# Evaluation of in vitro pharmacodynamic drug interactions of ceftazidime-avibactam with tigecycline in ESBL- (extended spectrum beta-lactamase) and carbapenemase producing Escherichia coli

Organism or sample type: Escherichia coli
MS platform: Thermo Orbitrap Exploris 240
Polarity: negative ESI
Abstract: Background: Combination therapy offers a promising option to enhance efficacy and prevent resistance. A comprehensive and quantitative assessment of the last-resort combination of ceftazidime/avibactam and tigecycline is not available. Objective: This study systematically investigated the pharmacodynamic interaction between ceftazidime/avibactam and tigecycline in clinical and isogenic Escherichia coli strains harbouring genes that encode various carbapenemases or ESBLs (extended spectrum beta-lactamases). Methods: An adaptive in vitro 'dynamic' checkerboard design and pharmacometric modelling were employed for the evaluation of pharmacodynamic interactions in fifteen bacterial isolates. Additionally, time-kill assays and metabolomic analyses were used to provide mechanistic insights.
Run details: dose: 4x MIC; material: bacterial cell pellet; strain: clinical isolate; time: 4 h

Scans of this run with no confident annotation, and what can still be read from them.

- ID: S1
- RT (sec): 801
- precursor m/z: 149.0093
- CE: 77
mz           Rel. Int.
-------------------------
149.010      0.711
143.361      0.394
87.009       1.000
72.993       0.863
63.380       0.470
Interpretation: The ion is C4H5O6-. Likely class: Organooxygen compounds. (p = 1.00)

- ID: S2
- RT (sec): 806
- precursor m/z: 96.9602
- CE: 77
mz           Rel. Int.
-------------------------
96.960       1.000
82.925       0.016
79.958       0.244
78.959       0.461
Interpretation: Tentative composition HO4S-. May be an in-source fragment.

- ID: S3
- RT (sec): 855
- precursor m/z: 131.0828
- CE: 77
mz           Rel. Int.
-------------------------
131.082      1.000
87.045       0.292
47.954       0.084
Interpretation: Ion C5H11N2O2-, likely [M-H]- of C5H12N2O2; structure open. A better scan would help confirm this. (p = 0.85)

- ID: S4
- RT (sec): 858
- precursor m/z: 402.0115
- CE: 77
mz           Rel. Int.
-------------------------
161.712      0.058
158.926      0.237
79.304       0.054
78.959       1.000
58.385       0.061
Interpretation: [M-H]- of C9H15N3O11P2: Cytidine 5'-diphosphate, N=c1ccn(C2OC(COP(=O)(O)OP(=O)(O)O)C(O)C2O)c(O)n1. (p = 0.90).
Structure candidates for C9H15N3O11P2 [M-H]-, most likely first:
- Cytidine 5'-diphosphate, N=c1ccn(C2OC(COP(=O)(O)OP(=O)(O)O)C(O)C2O)c(O)n1: 90%
- not listed: 10%

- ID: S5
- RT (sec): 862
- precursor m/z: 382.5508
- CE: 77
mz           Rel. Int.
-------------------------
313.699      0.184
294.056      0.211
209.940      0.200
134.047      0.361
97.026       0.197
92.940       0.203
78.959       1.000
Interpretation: Likely inorganic or metal-containing ion. (p = 0.65)

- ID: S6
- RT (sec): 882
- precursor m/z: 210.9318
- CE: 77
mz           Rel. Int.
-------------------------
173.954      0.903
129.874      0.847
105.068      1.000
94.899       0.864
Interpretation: Likely inorganic or metal-containing ion. (p = 0.65)

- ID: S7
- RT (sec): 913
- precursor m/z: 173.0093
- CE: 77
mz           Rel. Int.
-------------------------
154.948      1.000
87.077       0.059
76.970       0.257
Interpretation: The ion is C6H5O6-. This ion alone may not settle the call. Some main peaks are unassigned, so the spectrum may be mixed. The spectrum may be mixed.

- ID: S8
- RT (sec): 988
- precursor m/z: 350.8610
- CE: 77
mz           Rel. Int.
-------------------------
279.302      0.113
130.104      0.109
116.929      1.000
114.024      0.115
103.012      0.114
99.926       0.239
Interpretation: Likely inorganic or metal-containing ion. A better scan would help confirm this. (p = 0.78)

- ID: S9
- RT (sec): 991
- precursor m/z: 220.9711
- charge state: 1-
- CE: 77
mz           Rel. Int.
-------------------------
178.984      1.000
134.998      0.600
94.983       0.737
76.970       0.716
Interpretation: Likely inorganic or metal-containing ion. (p = 0.65)

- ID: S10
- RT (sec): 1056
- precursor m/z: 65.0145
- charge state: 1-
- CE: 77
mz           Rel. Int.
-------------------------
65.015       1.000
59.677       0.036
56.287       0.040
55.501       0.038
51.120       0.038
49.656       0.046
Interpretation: Tentative composition C3HN2-. A better scan would help confirm this.

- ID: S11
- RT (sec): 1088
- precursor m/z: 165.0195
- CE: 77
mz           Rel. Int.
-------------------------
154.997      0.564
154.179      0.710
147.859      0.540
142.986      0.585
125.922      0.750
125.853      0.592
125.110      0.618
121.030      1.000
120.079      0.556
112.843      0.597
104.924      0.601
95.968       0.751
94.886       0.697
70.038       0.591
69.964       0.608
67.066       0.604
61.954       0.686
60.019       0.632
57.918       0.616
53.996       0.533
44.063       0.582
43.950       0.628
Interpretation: Mass differences fit CO2 to 121.030. Ion C8H5O4-, likely [M-H]- of C8H6O4; structure open. Some main peaks are unassigned, so the spectrum may be mixed.

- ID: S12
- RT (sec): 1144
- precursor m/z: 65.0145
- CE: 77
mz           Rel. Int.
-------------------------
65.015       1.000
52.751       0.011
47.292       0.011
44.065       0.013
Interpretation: The ion is C3HN2-. A better scan would help confirm this.

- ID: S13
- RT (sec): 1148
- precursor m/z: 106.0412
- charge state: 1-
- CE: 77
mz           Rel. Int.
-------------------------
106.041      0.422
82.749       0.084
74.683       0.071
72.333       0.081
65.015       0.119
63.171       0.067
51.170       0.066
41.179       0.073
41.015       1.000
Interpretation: Ion C5H4N3-, likely [M-H]- of C5H5N3; structure open. (p = 0.89).
Structure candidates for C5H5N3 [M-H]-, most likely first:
- 5-ethynyl-1H-imidazol-2-amine, C#Cc1cnc(N)[nH]1: 10%
- CC(CC#N)=NC#N (in silico): 4%
- not listed: 86%
